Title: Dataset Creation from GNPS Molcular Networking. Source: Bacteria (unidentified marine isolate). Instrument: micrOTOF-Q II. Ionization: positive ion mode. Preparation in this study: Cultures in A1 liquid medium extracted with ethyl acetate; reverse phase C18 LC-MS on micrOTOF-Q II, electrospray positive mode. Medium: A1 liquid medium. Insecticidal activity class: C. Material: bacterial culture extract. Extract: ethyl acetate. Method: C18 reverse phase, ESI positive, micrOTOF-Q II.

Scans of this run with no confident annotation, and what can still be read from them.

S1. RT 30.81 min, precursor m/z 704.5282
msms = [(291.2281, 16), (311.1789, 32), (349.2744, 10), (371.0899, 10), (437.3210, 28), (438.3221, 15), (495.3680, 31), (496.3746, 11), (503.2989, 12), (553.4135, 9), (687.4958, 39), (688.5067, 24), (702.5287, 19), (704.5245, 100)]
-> Losses from the precursor: NH3 to 687.4958. Candidate ion formulas, none certain: C38H75NO8P+ 0.14. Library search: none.

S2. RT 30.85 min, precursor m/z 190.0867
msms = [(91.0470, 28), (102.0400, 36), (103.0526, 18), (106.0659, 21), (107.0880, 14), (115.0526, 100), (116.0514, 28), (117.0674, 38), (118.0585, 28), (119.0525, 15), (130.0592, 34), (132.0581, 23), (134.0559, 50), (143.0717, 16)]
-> Losses from the precursor: C2H5NO2 to 115.0526. Likely formula C11H11NO2 ([M+H]+, ion C11H12NO2+). Some main peaks are unassigned, so the spectrum may be mixed.

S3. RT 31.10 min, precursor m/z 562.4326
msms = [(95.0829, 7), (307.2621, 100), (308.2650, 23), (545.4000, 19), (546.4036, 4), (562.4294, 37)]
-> Losses from the precursor: NH3 to 545.4000. Fragments: 545.4000 C30H57O8+, 307.2621 C20H35O2+. Tentatively CCCCCC=CCC=CCCCCCCCC(=O)OCCOCCOCCOCCOCCOCCO or a related isomer (C30H56O8, [M+NH4]+).
Ranked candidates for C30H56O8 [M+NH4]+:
- CCCCCC=CCC=CCCCCCCCC(=O)OCCOCCOCCOCCOCCOCCO: 67%
- not listed: 33%

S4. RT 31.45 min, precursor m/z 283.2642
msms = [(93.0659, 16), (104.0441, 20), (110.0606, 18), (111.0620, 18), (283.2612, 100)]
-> Tentative composition C18H35O2+.

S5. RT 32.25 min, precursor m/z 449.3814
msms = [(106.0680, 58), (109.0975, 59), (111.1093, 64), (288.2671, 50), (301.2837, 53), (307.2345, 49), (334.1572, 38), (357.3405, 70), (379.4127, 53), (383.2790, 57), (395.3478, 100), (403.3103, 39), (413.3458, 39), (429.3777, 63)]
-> Losses from the precursor: 3 H2O to 395.3478. Tentative composition C25H53O6+. This ion alone may not settle the call. Some main peaks are unassigned, so the spectrum may be mixed.

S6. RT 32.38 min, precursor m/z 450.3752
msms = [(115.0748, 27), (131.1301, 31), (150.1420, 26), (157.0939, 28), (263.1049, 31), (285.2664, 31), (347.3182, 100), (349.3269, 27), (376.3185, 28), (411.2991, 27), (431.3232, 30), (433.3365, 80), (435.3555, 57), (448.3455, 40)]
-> By mass alone: 131.1301 C5H15N4+. No confident formula. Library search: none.

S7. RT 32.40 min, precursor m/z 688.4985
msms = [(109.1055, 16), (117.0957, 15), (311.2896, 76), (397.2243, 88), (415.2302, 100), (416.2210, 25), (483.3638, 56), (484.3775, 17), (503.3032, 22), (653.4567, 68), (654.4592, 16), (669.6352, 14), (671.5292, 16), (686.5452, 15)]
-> Losses from the precursor: H2O + NH3 to 653.4567. Candidate ion formulas, none certain: C37H70NO10+ 0.20. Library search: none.

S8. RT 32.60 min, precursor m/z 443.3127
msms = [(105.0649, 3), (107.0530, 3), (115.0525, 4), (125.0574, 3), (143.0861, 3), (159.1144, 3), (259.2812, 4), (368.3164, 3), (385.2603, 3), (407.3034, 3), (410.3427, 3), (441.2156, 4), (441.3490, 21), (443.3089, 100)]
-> Tentative composition C23H48KO5+. This ion alone may not settle the call.

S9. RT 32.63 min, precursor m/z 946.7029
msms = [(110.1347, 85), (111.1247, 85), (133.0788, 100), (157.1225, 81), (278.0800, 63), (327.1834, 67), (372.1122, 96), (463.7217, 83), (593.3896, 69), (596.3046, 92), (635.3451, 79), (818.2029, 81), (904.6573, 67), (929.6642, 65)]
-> Losses from the precursor: NH3 to 929.6642, C3H6 to 904.6573. No confident formula. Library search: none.

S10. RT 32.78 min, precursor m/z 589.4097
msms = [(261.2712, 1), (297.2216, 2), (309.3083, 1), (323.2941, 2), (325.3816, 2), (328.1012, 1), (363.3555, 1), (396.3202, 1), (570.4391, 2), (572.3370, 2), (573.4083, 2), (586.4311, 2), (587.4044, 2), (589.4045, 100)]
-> Tentative composition C30H62KO8+. This ion alone may not settle the call.

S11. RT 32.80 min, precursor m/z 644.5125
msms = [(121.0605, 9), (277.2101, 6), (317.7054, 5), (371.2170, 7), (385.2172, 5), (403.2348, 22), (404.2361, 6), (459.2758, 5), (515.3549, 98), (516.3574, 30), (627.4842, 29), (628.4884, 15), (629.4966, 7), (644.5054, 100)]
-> Losses from the precursor: NH3 to 627.4842. No confident formula. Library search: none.

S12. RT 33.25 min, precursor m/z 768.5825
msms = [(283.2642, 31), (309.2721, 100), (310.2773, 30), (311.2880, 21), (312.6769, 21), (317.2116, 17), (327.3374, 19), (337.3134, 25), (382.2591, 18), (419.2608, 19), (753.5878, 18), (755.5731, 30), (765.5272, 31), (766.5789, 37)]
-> Tentative composition C40H82NO12+. This ion alone may not settle the call.

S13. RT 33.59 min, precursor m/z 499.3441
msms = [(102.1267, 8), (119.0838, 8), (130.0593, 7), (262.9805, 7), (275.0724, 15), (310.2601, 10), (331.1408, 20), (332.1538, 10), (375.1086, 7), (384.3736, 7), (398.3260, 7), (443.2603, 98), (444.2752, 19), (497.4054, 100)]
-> By mass alone: 102.1267 C6H16N+. No confident formula. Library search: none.

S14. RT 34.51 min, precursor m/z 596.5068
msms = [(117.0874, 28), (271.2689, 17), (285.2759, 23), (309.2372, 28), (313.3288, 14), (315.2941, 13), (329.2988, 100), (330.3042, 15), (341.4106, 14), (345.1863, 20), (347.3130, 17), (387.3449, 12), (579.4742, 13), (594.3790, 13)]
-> Losses from the precursor: NH3 to 579.4742. No confident formula. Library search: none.
